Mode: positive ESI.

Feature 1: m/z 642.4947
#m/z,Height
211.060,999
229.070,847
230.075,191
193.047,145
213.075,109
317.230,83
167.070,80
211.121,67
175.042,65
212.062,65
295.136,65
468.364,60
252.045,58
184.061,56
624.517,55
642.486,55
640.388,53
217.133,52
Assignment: Best ion formula, uncertain: C36H68NO8+. Another ion of the same compound would help confirm this. (p = 0.53). Elutes at 616 s.
Assigned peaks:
- 167.070 = C9H11O3+
- 211.060 = C10H11O5+
- 213.075 = C10H13O5+
- 229.070 = C10H13O6+
- 642.486 = C36H68NO8+ precursor

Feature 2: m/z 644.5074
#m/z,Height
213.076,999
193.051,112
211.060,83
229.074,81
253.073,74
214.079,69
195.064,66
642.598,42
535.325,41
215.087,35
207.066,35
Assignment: Best ion formula, uncertain: C36H70NO8+. This scan alone may not settle the call. (p = 0.69). Elutes at 619 s.
Assigned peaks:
- 195.064 = C10H11O4+
- 211.060 = C10H11O5+
- 213.076 = C10H13O5+

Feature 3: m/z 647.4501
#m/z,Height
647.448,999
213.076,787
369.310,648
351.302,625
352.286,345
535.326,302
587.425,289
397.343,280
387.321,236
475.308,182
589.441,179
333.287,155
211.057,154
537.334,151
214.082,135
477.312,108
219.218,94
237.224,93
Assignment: Best ion formula, uncertain: C36H64NaO8+. This scan alone may not settle the call. (p = 0.71). Elutes at 624 s.
Assigned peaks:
- 211.057 = C8H12NaO5+
- 213.076 = C10H13O5+
- 397.343 = C26H46NaO+
- 535.326 = C28H48NaO8+
- 587.425 = C34H60NaO6+ (loss of C2H4O2)
- 589.441 = C34H62NaO6+ (loss of C2H2O2)
- 647.448 = C36H64NaO8+ precursor

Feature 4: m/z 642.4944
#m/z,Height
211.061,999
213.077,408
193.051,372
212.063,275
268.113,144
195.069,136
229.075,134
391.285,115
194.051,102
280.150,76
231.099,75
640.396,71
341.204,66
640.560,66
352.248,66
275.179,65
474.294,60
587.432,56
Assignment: Best ion formula, uncertain: C36H68NO8+. Another ion of the same compound would help confirm this. Elutes at 624 s.

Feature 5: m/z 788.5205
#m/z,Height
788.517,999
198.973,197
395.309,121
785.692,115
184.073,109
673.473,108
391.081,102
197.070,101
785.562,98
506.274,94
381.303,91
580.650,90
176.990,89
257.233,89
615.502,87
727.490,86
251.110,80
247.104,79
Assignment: Best ion formula, uncertain: C43H76NNaO8P+. Another ion of the same compound would help confirm this. Elutes at 625 s.

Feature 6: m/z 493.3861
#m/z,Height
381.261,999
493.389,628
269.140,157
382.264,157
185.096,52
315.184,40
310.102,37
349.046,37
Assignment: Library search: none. Formula: undetermined. Elutes at 629 s.

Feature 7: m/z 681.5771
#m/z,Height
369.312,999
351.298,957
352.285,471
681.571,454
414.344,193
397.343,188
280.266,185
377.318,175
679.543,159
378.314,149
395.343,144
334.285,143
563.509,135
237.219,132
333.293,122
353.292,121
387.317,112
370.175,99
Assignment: Ion C40H77N2O6+, likely [M+H]+ of C40H76N2O6; structure open. Class: Carboxylic acids and derivatives. (p = 0.74). Elutes at 631 s.
Structure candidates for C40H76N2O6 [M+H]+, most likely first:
- CCCCCCCCCCCCCC(CC(=O)NC(CCCN)C(=O)O)OC(=O)C(O)CCCCCCCCC1CC1CCCCCC 0.20
- CCCCCCCCCCCCCC(CC(=O)NC(CCCN)C(=O)O)OC(=O)CC(O)CCCCCCCC1CC1CCCCCC 0.04
- other 0.76
Assigned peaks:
- 334.285 = C22H38O2+•
- 352.285 = C21H38NO3+
- 369.312 = C21H41N2O3+
- 378.314 = C24H42O3+•
- 397.343 = C23H45N2O3+
- 681.571 = C40H77N2O6+ precursor

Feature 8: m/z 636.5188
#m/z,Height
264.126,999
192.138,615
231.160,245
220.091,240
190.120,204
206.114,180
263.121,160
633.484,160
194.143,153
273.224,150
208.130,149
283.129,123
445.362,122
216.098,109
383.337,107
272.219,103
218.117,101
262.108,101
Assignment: Best ion formula, uncertain: C38H70NO6+. Some main peaks are unassigned, so the spectrum may be mixed. Elutes at 631 s.

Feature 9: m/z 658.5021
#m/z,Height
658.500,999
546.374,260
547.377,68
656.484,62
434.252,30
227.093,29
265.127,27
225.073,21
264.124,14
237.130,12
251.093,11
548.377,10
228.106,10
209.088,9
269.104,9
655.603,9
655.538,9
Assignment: Best ion formula, uncertain: C38H69NNaO6+. Another ion of the same compound would help confirm this. (p = 0.73). Elutes at 631 s.
Assigned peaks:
- 225.073 = C9H14NaO5+
- 227.093 = C14H13NO2+•
- 434.252 = C22H37NNaO6+
- 546.374 = C30H53NNaO6+
- 658.500 = C38H69NNaO6+ precursor

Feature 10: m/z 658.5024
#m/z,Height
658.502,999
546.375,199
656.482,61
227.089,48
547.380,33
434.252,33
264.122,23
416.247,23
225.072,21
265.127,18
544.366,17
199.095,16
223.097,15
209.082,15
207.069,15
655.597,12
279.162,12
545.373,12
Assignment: Best ion formula, uncertain: C38H69NNaO6+. Another ion of the same compound would help confirm this. (p = 0.69). Elutes at 632 s.
Assigned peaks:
- 223.097 = C12H15O4+
- 225.072 = C9H14NaO5+
- 227.089 = C9H16NaO5+
- 434.252 = C22H37NNaO6+
- 546.375 = C30H53NNaO6+
- 658.502 = C38H69NNaO6+ precursor

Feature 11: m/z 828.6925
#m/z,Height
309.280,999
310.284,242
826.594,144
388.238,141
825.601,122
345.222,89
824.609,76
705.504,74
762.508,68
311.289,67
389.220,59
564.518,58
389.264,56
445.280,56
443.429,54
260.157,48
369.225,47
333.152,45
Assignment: Best ion formula, uncertain: C48H94NO9+. (p = 0.56). Elutes at 634 s.
Assigned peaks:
- 309.280 = C20H37O2+
- 345.222 = C25H29O+
- 445.280 = C23H41O8+

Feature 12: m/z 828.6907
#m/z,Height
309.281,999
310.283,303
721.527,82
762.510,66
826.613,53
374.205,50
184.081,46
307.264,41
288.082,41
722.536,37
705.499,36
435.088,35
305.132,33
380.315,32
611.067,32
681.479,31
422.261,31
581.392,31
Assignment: Ion formula C48H94NO9+; adduct and structure open. This scan alone may not settle the call. Elutes at 636 s.

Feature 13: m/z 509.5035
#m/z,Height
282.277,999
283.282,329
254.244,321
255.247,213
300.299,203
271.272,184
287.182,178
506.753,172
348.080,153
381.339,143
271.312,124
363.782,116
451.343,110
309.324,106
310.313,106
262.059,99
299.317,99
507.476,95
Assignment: Ion formula C32H65N2O2+; adduct and structure open. This scan alone may not settle the call. Some main peaks are unassigned, so the spectrum may be mixed. Elutes at 637 s.

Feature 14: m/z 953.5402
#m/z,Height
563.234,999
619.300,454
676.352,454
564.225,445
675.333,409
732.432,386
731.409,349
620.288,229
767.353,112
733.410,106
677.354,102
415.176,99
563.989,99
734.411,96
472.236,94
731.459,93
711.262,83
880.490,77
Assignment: Best ion formula, uncertain: C56H74N4NaO8+. Another ion of the same compound would help confirm this. (p = 0.57). Elutes at 646 s.
Assigned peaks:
- 563.234 = C29H36N2NaO8+
- 564.225 = C35H31N3NaO3+
- 620.288 = C39H39N3NaO3+
- 676.352 = C43H47N3NaO3+
- 731.409 = C49H56NaO4+
- 732.432 = C44H59N3NaO5+
- 734.411 = C43H57N3NaO6+
- 767.353 = C47H52NaO8+

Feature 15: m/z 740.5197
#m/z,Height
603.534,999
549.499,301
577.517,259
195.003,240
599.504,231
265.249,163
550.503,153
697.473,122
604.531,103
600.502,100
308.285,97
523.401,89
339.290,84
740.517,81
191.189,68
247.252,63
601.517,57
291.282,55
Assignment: Likely the lipid PE 34:1 (C39H76NO8P, [M+Na]+). (p = 0.74). Elutes at 647 s.
Assigned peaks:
- 195.003 = C3H9NaO6P+
- 265.249 = C16H34NaO+
- 339.290 = C21H39O3+
- 601.517 = C37H70NaO4+
- 603.534 = C37H72NaO4+
- 604.531 = C38H70NO4+
- 740.517 = C39H76NNaO8P+ precursor

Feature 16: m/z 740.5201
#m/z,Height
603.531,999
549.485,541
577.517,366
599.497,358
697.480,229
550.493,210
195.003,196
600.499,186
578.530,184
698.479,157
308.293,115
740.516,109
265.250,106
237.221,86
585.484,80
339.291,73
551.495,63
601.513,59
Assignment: A weak lead: PE 34:1, C39H76NO8P, [M+Na]+. (p = 0.53). Elutes at 652 s.
Assigned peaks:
- 195.003 = C3H9NaO6P+
- 237.221 = C16H29O+
- 265.250 = C16H34NaO+
- 585.484 = C36H66NaO4+
- 603.531 = C37H72NaO4+
- 697.480 = C37H71NaO8P+ (loss of C2H5N)
- 740.516 = C39H76NNaO8P+ precursor

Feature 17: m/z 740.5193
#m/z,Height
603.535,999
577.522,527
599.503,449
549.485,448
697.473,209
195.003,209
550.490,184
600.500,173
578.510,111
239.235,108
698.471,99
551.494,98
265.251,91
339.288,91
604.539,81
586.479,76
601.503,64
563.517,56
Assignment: A weak lead: PE 34:1, C39H76NO8P, [M+Na]+. (p = 0.69). Elutes at 653 s.
Assigned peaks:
- 195.003 = C3H9NaO6P+
- 265.251 = C16H34NaO+
- 578.510 = C34H69NNaO4+
- 586.479 = C35H65NNaO4+
- 600.500 = C38H66NO4+
- 698.471 = C36H70NNaO8P+ (loss of C3H6)

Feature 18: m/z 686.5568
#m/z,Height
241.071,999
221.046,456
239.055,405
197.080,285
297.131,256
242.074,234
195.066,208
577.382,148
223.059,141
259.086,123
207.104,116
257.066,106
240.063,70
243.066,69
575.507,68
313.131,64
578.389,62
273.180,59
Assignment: Best ion formula, uncertain: C39H76NO8+. This scan alone may not settle the call. (p = 0.78). Elutes at 658 s.
Assigned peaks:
- 195.066 = C10H11O4+
- 197.080 = C10H13O4+
- 207.104 = C15H13N+•
- 239.055 = C11H11O6+
- 241.071 = C11H13O6+
- 257.066 = C11H13O7+

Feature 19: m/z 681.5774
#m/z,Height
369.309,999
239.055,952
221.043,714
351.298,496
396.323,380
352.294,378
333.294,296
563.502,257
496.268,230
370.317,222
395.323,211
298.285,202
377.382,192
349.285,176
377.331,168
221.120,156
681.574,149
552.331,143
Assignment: Best ion formula, uncertain: C40H77N2O6+. Elutes at 662 s.

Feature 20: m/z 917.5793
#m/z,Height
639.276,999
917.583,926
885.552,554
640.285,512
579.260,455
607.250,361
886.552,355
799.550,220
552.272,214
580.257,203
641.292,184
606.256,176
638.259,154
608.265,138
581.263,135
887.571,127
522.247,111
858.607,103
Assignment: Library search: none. Formula: undetermined. Mass differences fit CH2O to 887.571, CH4O to 885.552. Elutes at 674 s.

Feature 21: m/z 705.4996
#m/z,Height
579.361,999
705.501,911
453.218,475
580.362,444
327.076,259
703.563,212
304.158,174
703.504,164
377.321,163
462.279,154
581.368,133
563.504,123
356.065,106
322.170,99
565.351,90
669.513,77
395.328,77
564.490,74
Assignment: Best ion formula, uncertain: C45H70O4P+. This scan alone may not settle the call. (p = 0.71). Elutes at 676 s.
Structure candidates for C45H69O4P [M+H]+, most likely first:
- tris(4-nonylphenyl) phosphate, CCCCCCCCCc1ccc(OP(=O)(Oc2ccc(CCCCCCCCC)cc2)Oc2ccc(CCCCCCCCC)cc2)cc1 0.05
- tris(2-nonylphenyl) phosphate, CCCCCCCCCc1ccccc1OP(=O)(Oc1ccccc1CCCCCCCCC)Oc1ccccc1CCCCCCCCC 0.05
- other 0.90
Assigned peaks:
- 327.076 = C18H16O4P+
- 377.321 = C28H41+
- 395.328 = C21H48O4P+
- 453.218 = C27H34O4P+
- 579.361 = C36H52O4P+
- 705.501 = C45H70O4P+ precursor

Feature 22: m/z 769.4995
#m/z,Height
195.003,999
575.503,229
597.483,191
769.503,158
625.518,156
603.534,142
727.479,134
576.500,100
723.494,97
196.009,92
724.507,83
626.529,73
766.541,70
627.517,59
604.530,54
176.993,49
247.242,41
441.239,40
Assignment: Ion C40H75NaO10P+, likely [M+Na]+ of C40H75O10P; structure open. Class: Glycerophospholipids. (p = 0.97). Elutes at 680 s.
Assigned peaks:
- 176.993 = C3H7NaO5P+
- 195.003 = C3H9NaO6P+
- 247.242 = C18H31+
- 723.494 = C39H73NaO8P+ (loss of CH2O2)
- 769.503 = C40H75NaO10P+ precursor

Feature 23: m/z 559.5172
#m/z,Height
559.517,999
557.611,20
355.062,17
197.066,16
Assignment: Best ion formula, uncertain: C34H68N2NaO2+. Another ion of the same compound would help confirm this. Elutes at 681 s.

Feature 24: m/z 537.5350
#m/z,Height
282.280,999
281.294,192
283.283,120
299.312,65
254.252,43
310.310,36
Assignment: [M+H]+ of C34H68N2O2; a weak lead is N-[2-(hexadecanoylamino)ethyl]hexadecanamide, CCCCCCCCCCCCCCCC(=O)NCCNC(=O)CCCCCCCCCCCCCCC or something close to it. Class: Fatty Acyls. This scan alone may not settle the call. (p = 0.53). Elutes at 682 s.
Structure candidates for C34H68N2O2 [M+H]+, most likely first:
- N-[2-(hexadecanoylamino)ethyl]hexadecanamide, CCCCCCCCCCCCCCCC(=O)NCCNC(=O)CCCCCCCCCCCCCCC 0.53
- other 0.47
Assigned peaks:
- 281.294 = C18H37N2+
- 282.280 = C18H36NO+

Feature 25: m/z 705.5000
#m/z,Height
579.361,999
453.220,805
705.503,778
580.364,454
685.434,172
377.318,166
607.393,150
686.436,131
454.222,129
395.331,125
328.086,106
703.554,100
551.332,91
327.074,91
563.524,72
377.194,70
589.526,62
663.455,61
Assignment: Best ion formula, uncertain: C45H70O4P+. (p = 0.64). Elutes at 683 s.
Structure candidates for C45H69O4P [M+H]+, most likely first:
- tris(4-nonylphenyl) phosphate, CCCCCCCCCc1ccc(OP(=O)(Oc2ccc(CCCCCCCCC)cc2)Oc2ccc(CCCCCCCCC)cc2)cc1 0.09
- tris(2-nonylphenyl) phosphate, CCCCCCCCCc1ccccc1OP(=O)(Oc1ccccc1CCCCCCCCC)Oc1ccccc1CCCCCCCCC 0.04
- other 0.87
Assigned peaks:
- 328.086 = C18H17O4P+•
- 377.318 = C21H46O3P+
- 395.331 = C28H43O+
- 453.220 = C27H34O4P+
- 579.361 = C36H52O4P+
- 607.393 = C38H56O4P+ (loss of C7H14)
- 663.455 = C42H64O4P+ (loss of C3H6)
- 705.503 = C45H70O4P+ precursor

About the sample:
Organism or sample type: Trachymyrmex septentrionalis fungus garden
Acquired on: maXis
Sample metadata: extract: dichloromethane/methanol; method: C18 reversed phase, ESI, maXis Q-TOF; material: fungus garden
Data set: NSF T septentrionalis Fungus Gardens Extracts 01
